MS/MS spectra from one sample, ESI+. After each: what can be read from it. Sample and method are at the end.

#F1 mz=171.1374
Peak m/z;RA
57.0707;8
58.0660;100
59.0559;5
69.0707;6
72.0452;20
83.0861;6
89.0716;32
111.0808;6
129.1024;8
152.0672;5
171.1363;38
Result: Ion C10H19O2+, likely [M+H]+ of C10H18O2; structure open. Much of the strong signal is not assigned to this ion. Elutes at 1080 s.

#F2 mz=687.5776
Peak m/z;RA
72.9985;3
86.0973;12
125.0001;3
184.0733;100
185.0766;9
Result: A weak lead: SM 34:0;O2, C39H81N2O6P, [M+H-H2O]+. (p = 0.51). Elutes at 1080 s.
Peaks: 86.0973: C5H12N+

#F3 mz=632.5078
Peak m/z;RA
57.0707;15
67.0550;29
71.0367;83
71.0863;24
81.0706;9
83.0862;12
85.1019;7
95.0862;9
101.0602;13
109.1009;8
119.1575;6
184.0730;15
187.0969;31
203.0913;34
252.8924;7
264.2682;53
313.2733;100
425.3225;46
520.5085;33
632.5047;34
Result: Low-mass fragments fit 101.0602 C5H9O2+, 95.0862 C7H11+, 85.1019 C6H13+, 83.0862 C6H11+, 81.0706 C6H9+, 71.0863 C5H11+, 67.0550 C5H7+, 57.0707 C4H9+. Elutes at 1080 s.

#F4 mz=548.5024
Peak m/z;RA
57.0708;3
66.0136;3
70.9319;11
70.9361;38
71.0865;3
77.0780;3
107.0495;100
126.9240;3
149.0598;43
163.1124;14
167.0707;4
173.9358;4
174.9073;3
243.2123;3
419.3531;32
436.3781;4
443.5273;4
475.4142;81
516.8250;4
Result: Tentatively Irganox 1076, CCCCCCCCCCCCCCCCCCOC(=O)CCc1cc(C(C)(C)C)c(O)c(C(C)(C)C)c1 or a related isomer (C35H62O3, [M+NH4]+). Likely class: Fatty Acyls. (p = 0.70). Elutes at 1080 s.
Peaks: 107.0495: C7H7O+; 149.0598: C9H9O2+; 163.1124: C11H15O+; 419.3531: C27H47O3+
Candidates for C35H62O3 [M+NH4]+, with the chance of each: Irganox 1076, CCCCCCCCCCCCCCCCCCOC(=O)CCc1cc(C(C)(C)C)c(O)c(C(C)(C)C)c1: 0.70; octadecyl 3-(2,3-ditert-butyl-4-hydroxyphenyl)propanoate, CCCCCCCCCCCCCCCCCCOC(=O)CCc1ccc(O)c(C(C)(C)C)c1C(C)(C)C: 0.05; something else: 0.25

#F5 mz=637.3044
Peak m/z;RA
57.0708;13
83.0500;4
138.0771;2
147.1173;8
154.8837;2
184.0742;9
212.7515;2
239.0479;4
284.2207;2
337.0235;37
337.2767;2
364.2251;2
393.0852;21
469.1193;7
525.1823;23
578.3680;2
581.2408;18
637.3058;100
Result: Ion C33H51O8P2+, likely [M+H]+ of C33H50O8P2; structure open. Elutes at 1080 s.

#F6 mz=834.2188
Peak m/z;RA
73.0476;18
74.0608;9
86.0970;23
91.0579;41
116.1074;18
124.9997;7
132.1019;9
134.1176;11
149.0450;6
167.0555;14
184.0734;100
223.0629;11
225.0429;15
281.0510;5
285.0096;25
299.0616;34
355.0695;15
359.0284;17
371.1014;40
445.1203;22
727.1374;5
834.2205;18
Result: Likely siloxane background ion. (p = 0.95). Elutes at 1081 s.

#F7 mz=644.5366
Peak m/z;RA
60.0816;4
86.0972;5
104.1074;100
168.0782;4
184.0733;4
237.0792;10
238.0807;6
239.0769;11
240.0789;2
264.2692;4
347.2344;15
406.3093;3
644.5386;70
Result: Low-mass fragments fit 104.1074 C5H14NO+, 86.0972 C5H12N+. Elutes at 1082 s.

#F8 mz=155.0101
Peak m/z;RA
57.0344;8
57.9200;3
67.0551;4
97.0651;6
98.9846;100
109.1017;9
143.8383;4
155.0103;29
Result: The ion is C3H8O5P+. (p = 1.00). Elutes at 1082 s.
Peaks: 57.0344: C3H5O+; 98.9846: H4O4P+; 155.0103: precursor
Candidates, with the chance of each: Glycerol 3-phosphate, O=P(O)(O)OCC(O)CO as [M+H-H2O]+: 0.30; glycerol 1,2-cyclic phosphate, O=P1(O)OCC(CO)O1 as [M+H]+: 0.04; something else: 0.66

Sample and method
Acquired on: Q Exactive
This injection: method: reverse phase LC, Q Exactive, positive mode; material: lipid standard mix; run type: standard
Title: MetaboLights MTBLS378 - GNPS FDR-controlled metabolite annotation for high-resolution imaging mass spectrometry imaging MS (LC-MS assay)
